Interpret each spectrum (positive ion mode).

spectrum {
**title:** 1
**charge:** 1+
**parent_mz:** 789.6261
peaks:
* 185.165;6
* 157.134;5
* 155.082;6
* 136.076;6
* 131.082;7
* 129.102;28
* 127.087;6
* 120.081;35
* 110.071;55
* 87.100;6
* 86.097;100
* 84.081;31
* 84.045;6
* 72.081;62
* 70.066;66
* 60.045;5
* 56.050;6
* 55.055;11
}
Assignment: Small ions: 157.134 C8H17N2O+, 155.082 C7H11N2O2+, 136.076 C8H10NO+, 131.082 C5H11N2O2+, 129.102 C6H13N2O+, 127.087 C6H11N2O+, 120.081 C8H10N+, 110.071 C5H8N3+, 86.097 C5H12N+, 84.081 C5H10N+, 84.045 C4H6NO+, 72.081 C4H10N+, 70.066 C4H8N+, 60.045 C2H6NO+. Often a marker: 120.081 (phenylalanine immonium), 110.071 (histidine immonium), 86.097 (leucine or isoleucine immonium); isomers are possible. No formula scored well. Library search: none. Eluted at 227 s.

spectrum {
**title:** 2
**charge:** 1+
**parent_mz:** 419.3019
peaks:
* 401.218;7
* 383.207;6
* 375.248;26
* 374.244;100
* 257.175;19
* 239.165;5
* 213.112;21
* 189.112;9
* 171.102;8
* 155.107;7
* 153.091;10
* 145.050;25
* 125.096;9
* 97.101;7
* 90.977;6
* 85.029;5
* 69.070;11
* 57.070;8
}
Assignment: Mass differences fit C2H7N to 374.244. Small ions: 171.102 C9H15O3+, 155.107 C9H15O2+, 153.091 C9H13O2+, 145.050 C6H9O4+, 125.096 C8H13O+, 97.101 C7H13+, 85.029 C4H5O2+, 69.070 C5H9+, 57.070 C4H9+. No formula scored well. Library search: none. Eluted at 228 s.

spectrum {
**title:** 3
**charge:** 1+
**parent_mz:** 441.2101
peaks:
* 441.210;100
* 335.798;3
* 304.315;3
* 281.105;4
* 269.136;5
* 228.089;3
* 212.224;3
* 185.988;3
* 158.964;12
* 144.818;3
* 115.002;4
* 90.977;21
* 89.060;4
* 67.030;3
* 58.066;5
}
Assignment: Ion formula probably C20H34NaO9+. This ion alone may not settle the call. Eluted at 229 s.

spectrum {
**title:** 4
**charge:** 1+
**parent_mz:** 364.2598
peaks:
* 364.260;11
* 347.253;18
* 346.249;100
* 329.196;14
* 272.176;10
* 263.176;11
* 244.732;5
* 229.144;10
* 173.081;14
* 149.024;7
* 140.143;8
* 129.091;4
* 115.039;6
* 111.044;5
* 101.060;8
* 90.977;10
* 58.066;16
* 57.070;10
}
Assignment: Ion formula probably C20H34N3O3+. Eluted at 230 s.
Peak assignments: 57.070 = C4H9+; 58.066 = C3H8N+; 101.060 = C5H9O2+; 111.044 = C6H7O2+; 115.039 = C5H7O3+; 129.091 = C7H13O2+; 140.143 = C9H18N+; 149.024 = C8H5O3+; 263.176 = C15H23N2O2+; 346.249 = C20H32N3O2+; 364.260 = C20H34N3O3+ precursor

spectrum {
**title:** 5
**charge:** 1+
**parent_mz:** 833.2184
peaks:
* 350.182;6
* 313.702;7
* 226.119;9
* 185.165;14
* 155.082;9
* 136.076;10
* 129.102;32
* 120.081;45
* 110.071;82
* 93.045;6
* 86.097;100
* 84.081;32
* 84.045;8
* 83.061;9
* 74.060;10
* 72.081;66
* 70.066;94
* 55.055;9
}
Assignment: Small ions: 155.082 C7H11N2O2+, 136.076 C8H10NO+, 129.102 C6H13N2O+, 120.081 C8H10N+, 110.071 C5H8N3+, 93.045 C5H5N2+, 86.097 C5H12N+, 84.081 C5H10N+, 84.045 C4H6NO+, 83.061 C4H7N2+, 74.060 C3H8NO+, 72.081 C4H10N+, 70.066 C4H8N+. Often a marker: 120.081 (phenylalanine immonium), 110.071 (histidine immonium), 86.097 (leucine or isoleucine immonium); isomers are possible. No formula scored well. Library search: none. Eluted at 232 s.

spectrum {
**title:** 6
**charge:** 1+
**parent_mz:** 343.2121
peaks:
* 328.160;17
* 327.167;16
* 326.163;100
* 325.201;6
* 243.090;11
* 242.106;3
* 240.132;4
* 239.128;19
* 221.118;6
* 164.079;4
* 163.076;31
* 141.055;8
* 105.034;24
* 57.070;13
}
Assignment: Ion formula C18H31O6+; adduct and structure open. This scan alone may not settle the call. Some main peaks are unassigned, so the spectrum may be mixed. Eluted at 233 s.

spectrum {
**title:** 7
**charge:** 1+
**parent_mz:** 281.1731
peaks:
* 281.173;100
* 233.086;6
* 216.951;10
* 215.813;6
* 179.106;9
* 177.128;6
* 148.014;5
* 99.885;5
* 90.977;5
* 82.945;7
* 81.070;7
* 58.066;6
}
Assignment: Ion formula probably C14H26NaO4+. This ion alone may not settle the call. Eluted at 233 s.

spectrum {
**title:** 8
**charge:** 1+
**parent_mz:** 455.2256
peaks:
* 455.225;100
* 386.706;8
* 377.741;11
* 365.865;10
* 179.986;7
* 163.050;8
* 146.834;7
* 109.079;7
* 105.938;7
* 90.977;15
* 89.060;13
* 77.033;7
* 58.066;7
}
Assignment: Ion formula C21H36NaO9+; adduct and structure open. This ion alone may not settle the call. Eluted at 234 s.

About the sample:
Organism: Mus musculus
Mass spectrometer: Q Exactive
Material: serum
Method: C18 positive mode DDA Q Exactive
Study: Maternal Infant Mouse Antibiotics
